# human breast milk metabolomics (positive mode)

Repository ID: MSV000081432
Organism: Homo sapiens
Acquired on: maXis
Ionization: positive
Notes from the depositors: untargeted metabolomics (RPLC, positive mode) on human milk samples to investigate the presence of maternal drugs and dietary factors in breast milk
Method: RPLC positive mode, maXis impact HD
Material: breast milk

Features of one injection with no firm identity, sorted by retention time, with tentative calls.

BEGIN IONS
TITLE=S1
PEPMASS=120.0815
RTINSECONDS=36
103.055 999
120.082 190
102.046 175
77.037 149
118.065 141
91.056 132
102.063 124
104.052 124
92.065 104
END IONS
Ion formula probably C8H10N+. A better scan would help confirm this. Confidence 0.88.
Peak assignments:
77.037 C6H5+ loss of C2H5N
91.056 C7H7+ loss of CH3N
103.055 C8H7+ loss of NH3
120.082 C8H10N+ precursor

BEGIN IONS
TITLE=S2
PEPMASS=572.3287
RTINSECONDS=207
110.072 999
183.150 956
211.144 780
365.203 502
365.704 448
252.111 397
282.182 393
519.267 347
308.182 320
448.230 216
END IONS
Not annotated.

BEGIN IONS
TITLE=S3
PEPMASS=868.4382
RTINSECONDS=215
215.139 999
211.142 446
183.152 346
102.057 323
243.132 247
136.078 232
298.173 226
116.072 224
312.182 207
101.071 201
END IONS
Fragments with one fitting formula: 116.072 C5H10NO2+, 101.071 C4H9N2O+.

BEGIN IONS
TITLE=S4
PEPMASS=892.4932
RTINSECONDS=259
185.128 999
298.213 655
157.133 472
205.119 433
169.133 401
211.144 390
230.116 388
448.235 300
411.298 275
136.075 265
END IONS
No confident match or formula.

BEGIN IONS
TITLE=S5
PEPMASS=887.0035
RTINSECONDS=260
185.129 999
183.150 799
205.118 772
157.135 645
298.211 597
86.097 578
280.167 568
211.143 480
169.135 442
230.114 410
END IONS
Fragments with one fitting formula: 86.097 C5H12N+. Commonly read as 86.097 (leucine or isoleucine immonium), though other structures fit.

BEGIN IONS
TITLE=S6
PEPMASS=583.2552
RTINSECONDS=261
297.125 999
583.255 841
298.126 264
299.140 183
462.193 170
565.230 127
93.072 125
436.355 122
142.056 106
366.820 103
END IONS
Ion formula probably C33H35N4O6+. Confidence 0.54.
Peak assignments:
299.140 C17H19N2O3+
462.193 C27H28NO6+
583.255 C33H35N4O6+ precursor

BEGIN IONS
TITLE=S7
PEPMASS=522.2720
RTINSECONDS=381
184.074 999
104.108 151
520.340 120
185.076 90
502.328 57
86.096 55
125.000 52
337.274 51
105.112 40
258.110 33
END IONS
Fragments with one fitting formula: 104.108 C5H14NO+, 86.096 C5H12N+. Commonly read as 104.108 (choline), though other structures fit.

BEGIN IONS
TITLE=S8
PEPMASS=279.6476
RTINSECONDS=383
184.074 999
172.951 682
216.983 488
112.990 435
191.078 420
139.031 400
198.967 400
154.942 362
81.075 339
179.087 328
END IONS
Unassigned.
